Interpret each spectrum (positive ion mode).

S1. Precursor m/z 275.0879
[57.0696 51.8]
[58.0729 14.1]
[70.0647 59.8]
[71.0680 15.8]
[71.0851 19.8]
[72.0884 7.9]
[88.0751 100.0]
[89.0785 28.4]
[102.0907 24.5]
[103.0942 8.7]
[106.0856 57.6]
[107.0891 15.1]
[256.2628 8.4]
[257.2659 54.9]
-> Low-mass fragments fit 106.0856 C4H12NO2+, 102.0907 C5H12NO+, 88.0751 C4H10NO+, 71.0851 C5H11+, 70.0647 C4H8N+, 57.0696 C4H9+. Commonly read as 70.0647 (proline immonium), though other structures fit. No confident formula. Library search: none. Retention 742 s.

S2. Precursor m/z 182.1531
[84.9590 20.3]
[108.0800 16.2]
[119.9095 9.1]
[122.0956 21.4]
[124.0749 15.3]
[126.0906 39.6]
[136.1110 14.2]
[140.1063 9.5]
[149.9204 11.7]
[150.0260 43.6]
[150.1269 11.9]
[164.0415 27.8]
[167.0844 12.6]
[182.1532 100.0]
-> Tentative composition C11H20NO+. The call may need more than this one scan. Retention 742 s.
Annotated peaks: 108.0800: C7H10N+ (C4H10O lost) | 122.0956: C8H12N+ (C3H8O lost) | 124.0749: C7H10NO+ (C4H10 lost) | 126.0906: C7H12NO+ (C4H8 lost) | 136.1110: C9H14N+ (C2H6O lost) | 140.1063: C8H14NO+ (C3H6 lost) | 150.1269: C10H16N+ (CH4O lost) | 182.1532: precursor

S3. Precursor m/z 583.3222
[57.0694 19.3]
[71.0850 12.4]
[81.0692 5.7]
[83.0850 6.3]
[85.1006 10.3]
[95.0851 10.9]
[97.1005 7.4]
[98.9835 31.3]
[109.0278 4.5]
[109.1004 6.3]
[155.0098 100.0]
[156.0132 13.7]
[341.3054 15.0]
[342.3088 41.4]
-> Likely the lipid LPI 18:0 (C27H53O12P, [M+H-H2O]+). Retention 742 s.
Annotated peaks: 57.0694: C4H9+ | 71.0850: C5H11+ | 81.0692: C6H9+ | 83.0850: C6H11+ | 85.1006: C6H13+ | 95.0851: C7H11+ | 97.1005: C7H13+ | 98.9835: H4O4P+ | 109.0278: C6H5O2+ | 109.1004: C8H13+ | 155.0098: C3H8O5P+

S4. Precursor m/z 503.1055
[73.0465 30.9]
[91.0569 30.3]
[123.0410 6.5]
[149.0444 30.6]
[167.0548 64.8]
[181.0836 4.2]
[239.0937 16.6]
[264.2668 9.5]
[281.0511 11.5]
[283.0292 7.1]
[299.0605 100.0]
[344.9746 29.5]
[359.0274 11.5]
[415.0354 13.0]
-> Low-mass fragments fit 167.0548 C6H7N4O2+, 149.0444 C6H5N4O+. No confident formula. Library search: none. Retention 742 s.

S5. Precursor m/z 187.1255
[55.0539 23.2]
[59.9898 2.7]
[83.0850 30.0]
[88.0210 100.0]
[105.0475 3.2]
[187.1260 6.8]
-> Likely 3-cyclohexyl-1,1-dimethylthiourea, CN(C)C(=S)NC1CCCCC1 (C9H18N2S, [M+H]+). Retention 743 s.
Possible structures for C9H18N2S [M+H]+ (probability): 3-cyclohexyl-1,1-dimethylthiourea, CN(C)C(=S)NC1CCCCC1, p=0.77 | none of these, p=0.23
Annotated peaks: 55.0539: C4H7+ | 83.0850: C6H11+ (*C1CCCCC1) | 88.0210: C3H6NS+ (C6H13N lost) | 187.1260: precursor

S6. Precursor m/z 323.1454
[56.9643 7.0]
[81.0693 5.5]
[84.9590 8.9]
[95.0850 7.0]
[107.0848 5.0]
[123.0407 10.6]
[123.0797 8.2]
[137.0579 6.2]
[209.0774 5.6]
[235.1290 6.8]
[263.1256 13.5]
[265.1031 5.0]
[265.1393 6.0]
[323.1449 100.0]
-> Tentative composition C15H24NaO6+. Retention 743 s.
Annotated peaks: 81.0693: C6H9+ | 95.0850: C7H11+ | 107.0848: C8H11+ | 123.0407: C5H8NaO2+ | 123.0797: C8H11O+ | 137.0579: C8H9O2+ | 209.0774: C9H14NaO4+ | 235.1290: C12H20NaO3+ (C3H4O3 lost) | 263.1256: C15H19O4+ (H5NaO2 lost) | 265.1031: C12H18NaO5+ (C3H6O lost) | 265.1393: C13H22NaO4+ (C2H2O2 lost) | 323.1449: precursor

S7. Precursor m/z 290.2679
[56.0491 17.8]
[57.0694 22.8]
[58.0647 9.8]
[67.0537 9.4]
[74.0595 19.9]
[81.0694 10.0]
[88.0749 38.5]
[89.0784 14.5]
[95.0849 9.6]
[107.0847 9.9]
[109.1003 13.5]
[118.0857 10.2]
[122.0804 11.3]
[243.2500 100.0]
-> Tentative composition C16H36NO3+. Retention 744 s.
Possible structures for C16H36NO3 [M]+ (probability): dodecyl-hydroxy-bis(2-hydroxyethyl)azanium, CCCCCCCCCCCC[N+](O)(CCO)CCO, p=0.30 | none of these, p=0.70
Annotated peaks: 56.0491: C3H6N+ | 57.0694: C4H9+ | 58.0647: C3H8N+ | 67.0537: C5H7+ | 74.0595: C3H8NO+ | 81.0694: C6H9+ | 88.0749: C4H10NO+ | 95.0849: C7H11+ | 107.0847: C8H11+ | 109.1003: C8H13+ | 118.0857: C5H12NO2+ | 122.0804: C4H12NO3+

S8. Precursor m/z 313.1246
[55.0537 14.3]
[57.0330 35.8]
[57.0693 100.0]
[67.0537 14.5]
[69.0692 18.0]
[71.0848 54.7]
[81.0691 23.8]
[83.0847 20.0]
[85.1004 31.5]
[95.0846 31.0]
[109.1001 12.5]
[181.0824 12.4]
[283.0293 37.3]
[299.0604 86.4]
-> Tentative composition C13H22NaO7+. Another ion of the same compound would help confirm this. Retention 744 s.
Annotated peaks: 55.0537: C4H7+ | 57.0330: C3H5O+ | 57.0693: C4H9+ | 67.0537: C5H7+ | 69.0692: C5H9+ | 71.0848: C5H11+ | 81.0691: C6H9+ | 83.0847: C6H11+ | 85.1004: C6H13+ | 95.0846: C7H11+ | 109.1001: C8H13+ | 181.0824: C8H14NaO3+

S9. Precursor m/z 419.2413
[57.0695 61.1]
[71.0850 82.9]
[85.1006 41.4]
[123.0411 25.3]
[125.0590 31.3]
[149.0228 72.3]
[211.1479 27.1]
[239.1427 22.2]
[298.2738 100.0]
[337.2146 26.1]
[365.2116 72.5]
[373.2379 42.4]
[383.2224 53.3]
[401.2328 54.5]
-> Tentative composition C24H35O6+. The call may need more than this one scan. Retention 745 s.

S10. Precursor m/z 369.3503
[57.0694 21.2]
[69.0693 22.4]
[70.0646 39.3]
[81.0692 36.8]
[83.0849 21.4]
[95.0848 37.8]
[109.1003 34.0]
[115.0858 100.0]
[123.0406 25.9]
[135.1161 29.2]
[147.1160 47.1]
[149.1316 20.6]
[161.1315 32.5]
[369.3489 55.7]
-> Low-mass fragments fit 161.1315 C12H17+, 149.1316 C11H17+, 147.1160 C11H15+, 135.1161 C10H15+, 115.0858 C5H11N2O+, 109.1003 C8H13+, 95.0848 C7H11+, 83.0849 C6H11+, 81.0692 C6H9+, 70.0646 C4H8N+, 69.0693 C5H9+, 57.0694 C4H9+. Commonly read as 70.0646 (proline immonium), though other structures fit. No confident formula. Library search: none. Retention 745 s.

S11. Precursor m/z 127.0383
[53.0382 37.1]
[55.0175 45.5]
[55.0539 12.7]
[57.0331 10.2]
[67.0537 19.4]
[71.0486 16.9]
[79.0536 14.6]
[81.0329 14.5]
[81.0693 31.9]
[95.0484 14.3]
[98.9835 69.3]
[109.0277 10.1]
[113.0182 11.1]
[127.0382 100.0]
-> The ion is C6H7O3+. Retention 745 s.
Annotated peaks: 53.0382: C4H5+ (C2H2O3 lost) | 55.0175: C3H3O+ (C3H4O2 lost) | 55.0539: C4H7+ (C2O3 lost) | 57.0331: C3H5O+ (C3H2O2 lost) | 71.0486: C4H7O+ (C2O2 lost) | 81.0329: C5H5O+ (CH2O2 lost) | 109.0277: C6H5O2+ (H2O lost) | 127.0382: precursor

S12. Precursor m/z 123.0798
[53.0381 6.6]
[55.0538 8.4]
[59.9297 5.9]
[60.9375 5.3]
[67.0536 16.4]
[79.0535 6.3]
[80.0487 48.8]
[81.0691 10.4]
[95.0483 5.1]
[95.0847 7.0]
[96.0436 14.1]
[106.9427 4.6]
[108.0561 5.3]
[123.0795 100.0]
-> Tentative composition C8H11O+. This scan alone may not settle the call. Retention 745 s.

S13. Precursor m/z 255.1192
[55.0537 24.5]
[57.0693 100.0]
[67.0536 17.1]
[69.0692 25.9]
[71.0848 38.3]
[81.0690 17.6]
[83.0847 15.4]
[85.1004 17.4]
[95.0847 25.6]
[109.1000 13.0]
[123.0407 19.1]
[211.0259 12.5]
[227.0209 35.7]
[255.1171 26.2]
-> Low-mass fragments fit 109.1000 C8H13+, 95.0847 C7H11+, 85.1004 C6H13+, 83.0847 C6H11+, 81.0690 C6H9+, 71.0848 C5H11+, 69.0692 C5H9+, 67.0536 C5H7+, 57.0693 C4H9+, 55.0537 C4H7+. No confident formula. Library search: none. Retention 746 s.

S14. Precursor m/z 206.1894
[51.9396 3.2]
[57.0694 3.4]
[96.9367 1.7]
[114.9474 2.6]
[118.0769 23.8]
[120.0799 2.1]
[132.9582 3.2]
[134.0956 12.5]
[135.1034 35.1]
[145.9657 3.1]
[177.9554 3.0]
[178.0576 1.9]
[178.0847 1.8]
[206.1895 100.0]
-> Likely formula C14H23N ([M+H]+, ion C14H24N+). Retention 746 s.
Possible structures for C14H23N [M+H]+ (probability): 4-(2,4,4-trimethylpentan-2-yl)aniline, CC(C)(C)CC(C)(C)c1ccc(N)cc1, p=0.35 | none of these, p=0.65
Annotated peaks: 57.0694: C4H9+ | 118.0769: C9H10+• | 134.0956: C9H12N+ (C5H12 lost) | 135.1034: C9H13N+• | 206.1895: precursor

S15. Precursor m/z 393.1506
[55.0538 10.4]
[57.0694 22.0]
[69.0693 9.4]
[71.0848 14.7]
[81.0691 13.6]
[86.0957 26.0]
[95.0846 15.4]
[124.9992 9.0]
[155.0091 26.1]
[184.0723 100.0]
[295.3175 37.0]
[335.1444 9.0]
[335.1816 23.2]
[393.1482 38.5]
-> Low-mass fragments fit 95.0846 C7H11+, 86.0957 C5H12N+, 81.0691 C6H9+, 71.0848 C5H11+, 69.0693 C5H9+, 57.0694 C4H9+, 55.0538 C4H7+. No confident formula. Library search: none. Retention 746 s.

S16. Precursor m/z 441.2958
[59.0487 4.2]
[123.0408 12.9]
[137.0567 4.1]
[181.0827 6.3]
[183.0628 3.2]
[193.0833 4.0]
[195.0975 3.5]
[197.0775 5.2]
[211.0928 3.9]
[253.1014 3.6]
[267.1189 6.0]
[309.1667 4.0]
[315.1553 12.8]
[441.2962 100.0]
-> Likely formula C26H42O4 ([M+Na]+, ion C26H42NaO4+). Likely class: Benzene and substituted derivatives. Retention 746 s.
Possible structures for C26H42O4 [M+Na]+ (probability): Diisononyl phthalate, CC(C)CCCCCCOC(=O)c1ccccc1C(=O)OCCCCCCC(C)C, p=0.35 | Bis(3,5,5-trimethylhexyl) phthalate, CC(CCOC(=O)c1ccccc1C(=O)OCCC(C)CC(C)(C)C)CC(C)(C)C, p=0.08 | bis(2,6-dimethylheptyl) benzene-1,2-dicarboxylate, CC(C)CCCC(C)COC(=O)c1ccccc1C(=O)OCC(C)CCCC(C)C, p=0.03 | none of these, p=0.54
Annotated peaks: 59.0487: C3H7O+ | 123.0408: C5H8NaO2+ | 137.0567: C6H10NaO2+ | 181.0827: C8H14NaO3+ | 195.0975: C9H16NaO3+ | 197.0775: C8H14NaO4+ | 211.0928: C9H16NaO4+ | 315.1553: C17H24NaO4+ | 441.2962: precursor

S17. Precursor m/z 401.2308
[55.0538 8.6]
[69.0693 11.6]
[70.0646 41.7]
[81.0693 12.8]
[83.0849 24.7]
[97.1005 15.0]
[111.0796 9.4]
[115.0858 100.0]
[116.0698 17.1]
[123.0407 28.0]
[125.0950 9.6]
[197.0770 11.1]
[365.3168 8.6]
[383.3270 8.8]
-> Low-mass fragments fit 125.0950 C8H13O+, 116.0698 C5H10NO2+, 115.0858 C5H11N2O+, 111.0796 C7H11O+, 97.1005 C7H13+, 83.0849 C6H11+, 81.0693 C6H9+, 70.0646 C4H8N+, 69.0693 C5H9+, 55.0538 C4H7+. Commonly read as 70.0646 (proline immonium), though other structures fit. No confident formula. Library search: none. Retention 746 s.

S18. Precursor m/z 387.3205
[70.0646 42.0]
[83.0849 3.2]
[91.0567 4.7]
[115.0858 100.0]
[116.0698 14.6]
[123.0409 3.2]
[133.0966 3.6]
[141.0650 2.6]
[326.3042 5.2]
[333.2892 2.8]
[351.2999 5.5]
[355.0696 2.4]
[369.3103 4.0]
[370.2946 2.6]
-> Tentatively 3-hydroxyhexadecanoyl ornithine, CCCCCCCCCCCCCC(O)CC(=O)NC(CCCN)C(=O)O or a related isomer (C21H42N2O4, [M+H]+). Likely class: Carboxylic acids and derivatives. Retention 746 s.
Possible structures for C21H42N2O4 [M+H]+ (probability): 3-hydroxyhexadecanoyl ornithine, CCCCCCCCCCCCCC(O)CC(=O)NC(CCCN)C(=O)O, p=0.55 | none of these, p=0.45
Annotated peaks: 70.0646: C4H8N+ | 115.0858: C5H11N2O+ | 116.0698: C5H10NO2+

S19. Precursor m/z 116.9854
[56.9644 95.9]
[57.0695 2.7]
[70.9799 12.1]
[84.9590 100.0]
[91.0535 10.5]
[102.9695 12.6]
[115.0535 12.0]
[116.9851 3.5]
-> Likely inorganic or metal-containing ion. Retention 746 s.

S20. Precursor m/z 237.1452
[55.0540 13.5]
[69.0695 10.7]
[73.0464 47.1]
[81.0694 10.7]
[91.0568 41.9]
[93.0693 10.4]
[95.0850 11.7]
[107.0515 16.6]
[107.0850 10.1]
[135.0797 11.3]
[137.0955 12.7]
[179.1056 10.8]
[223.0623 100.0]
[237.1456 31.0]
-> Likely siloxane background ion. Retention 747 s.

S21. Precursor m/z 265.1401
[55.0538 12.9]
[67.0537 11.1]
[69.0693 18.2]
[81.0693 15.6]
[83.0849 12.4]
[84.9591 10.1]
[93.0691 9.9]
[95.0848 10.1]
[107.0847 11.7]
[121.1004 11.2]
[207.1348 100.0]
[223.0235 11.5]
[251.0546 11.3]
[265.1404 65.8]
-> Low-mass fragments fit 121.1004 C9H13+, 107.0847 C8H11+, 95.0848 C7H11+, 93.0691 C7H9+, 83.0849 C6H11+, 81.0693 C6H9+, 69.0693 C5H9+, 67.0537 C5H7+, 55.0538 C4H7+. No confident formula. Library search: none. Retention 747 s.

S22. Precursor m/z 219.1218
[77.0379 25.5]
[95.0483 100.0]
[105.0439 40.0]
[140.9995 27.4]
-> Tentative composition C10H19O5+. Another ion of the same compound would help confirm this. Retention 747 s.
Annotated peaks: 77.0379: C6H5+ | 95.0483: C6H7O+

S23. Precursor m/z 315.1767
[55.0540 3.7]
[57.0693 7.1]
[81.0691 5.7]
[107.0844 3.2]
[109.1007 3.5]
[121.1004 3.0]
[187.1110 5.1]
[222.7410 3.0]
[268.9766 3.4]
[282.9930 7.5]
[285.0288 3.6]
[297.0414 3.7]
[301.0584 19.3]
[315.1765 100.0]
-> Low-mass fragments fit 121.1004 C9H13+, 109.1007 C8H13+, 107.0844 C8H11+, 81.0691 C6H9+, 57.0693 C4H9+, 55.0540 C4H7+. No confident formula. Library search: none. Retention 747 s.

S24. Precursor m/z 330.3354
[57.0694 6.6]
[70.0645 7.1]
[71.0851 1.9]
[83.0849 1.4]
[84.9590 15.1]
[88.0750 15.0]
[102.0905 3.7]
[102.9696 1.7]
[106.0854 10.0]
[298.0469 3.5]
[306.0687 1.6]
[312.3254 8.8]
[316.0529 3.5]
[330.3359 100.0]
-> The ion is C20H44NO2+. Retention 747 s.
Annotated peaks: 57.0694: C4H9+ | 71.0851: C5H11+ | 83.0849: C6H11+ | 330.3359: precursor

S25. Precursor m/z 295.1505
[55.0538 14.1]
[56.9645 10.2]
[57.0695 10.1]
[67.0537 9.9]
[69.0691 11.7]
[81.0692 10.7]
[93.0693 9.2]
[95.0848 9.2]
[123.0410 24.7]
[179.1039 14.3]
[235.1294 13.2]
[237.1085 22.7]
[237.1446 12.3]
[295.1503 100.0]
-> Precursor loses C2H4O2 to 235.1294. Low-mass fragments fit 95.0848 C7H11+, 93.0693 C7H9+, 81.0692 C6H9+, 69.0691 C5H9+, 67.0537 C5H7+, 57.0695 C4H9+, 55.0538 C4H7+. No confident formula. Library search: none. Retention 748 s.

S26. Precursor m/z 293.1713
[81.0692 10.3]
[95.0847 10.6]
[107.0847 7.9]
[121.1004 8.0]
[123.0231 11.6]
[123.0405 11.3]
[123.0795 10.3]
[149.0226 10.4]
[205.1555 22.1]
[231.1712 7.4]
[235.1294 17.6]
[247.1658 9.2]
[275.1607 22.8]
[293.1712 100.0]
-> Likely formula C15H26O4 ([M+Na]+, ion C15H26NaO4+). Retention 748 s.
Annotated peaks: 81.0692: C6H9+ | 95.0847: C7H11+ | 107.0847: C8H11+ | 121.1004: C9H13+ | 123.0405: C5H8NaO2+ | 123.0795: C8H11O+ | 205.1555: C12H22NaO+ (C3H4O3 lost) | 231.1712: C14H24NaO+ (CH2O3 lost) | 235.1294: C12H20NaO3+ (C3H6O lost) | 247.1658: C14H24NaO2+ (CH2O2 lost) | 293.1712: precursor

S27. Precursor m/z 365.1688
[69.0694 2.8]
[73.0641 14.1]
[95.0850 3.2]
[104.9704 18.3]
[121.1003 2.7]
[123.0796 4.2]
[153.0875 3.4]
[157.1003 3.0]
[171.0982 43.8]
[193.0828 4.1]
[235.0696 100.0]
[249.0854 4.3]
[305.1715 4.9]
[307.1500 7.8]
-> Likely formula C14H31O7P ([M+Na]+, ion C14H31NaO7P+). Retention 748 s.
Annotated peaks: 73.0641: C4H9O+ | 104.9704: H3NaO3P+ | 123.0796: C8H11O+ | 171.0982: C7H16NaO3+ | 235.0696: C7H17NaO5P+

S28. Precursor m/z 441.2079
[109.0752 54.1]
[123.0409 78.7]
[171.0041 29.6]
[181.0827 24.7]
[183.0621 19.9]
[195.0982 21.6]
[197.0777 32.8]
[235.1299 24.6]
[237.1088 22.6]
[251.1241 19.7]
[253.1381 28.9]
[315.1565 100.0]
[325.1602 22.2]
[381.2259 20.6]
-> Tentative composition C20H34NaO9+. Another ion of the same compound would help confirm this. Retention 748 s.
Annotated peaks: 123.0409: C5H8NaO2+ | 181.0827: C8H14NaO3+ | 183.0621: C7H12NaO4+ | 195.0982: C9H16NaO3+ | 197.0777: C8H14NaO4+ | 237.1088: C11H18NaO4+ | 251.1241: C12H20NaO4+ | 315.1565: C19H23O4+ | 325.1602: C15H26NaO6+

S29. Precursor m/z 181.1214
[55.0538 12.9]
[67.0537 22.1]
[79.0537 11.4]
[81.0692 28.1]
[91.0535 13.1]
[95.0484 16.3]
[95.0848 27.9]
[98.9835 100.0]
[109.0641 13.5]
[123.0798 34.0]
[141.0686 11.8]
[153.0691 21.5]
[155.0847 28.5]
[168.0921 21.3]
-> Low-mass fragments fit 123.0798 C8H11O+, 109.0641 C7H9O+, 95.0848 C7H11+, 95.0484 C6H7O+, 91.0535 C7H7+, 81.0692 C6H9+, 79.0537 C6H7+, 67.0537 C5H7+, 55.0538 C4H7+. No confident formula. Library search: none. Retention 748 s.

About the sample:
Acquired on: Orbitrap Fusion Lumos
Run type: blank
Method: C18 HSS T3, positive mode
Study: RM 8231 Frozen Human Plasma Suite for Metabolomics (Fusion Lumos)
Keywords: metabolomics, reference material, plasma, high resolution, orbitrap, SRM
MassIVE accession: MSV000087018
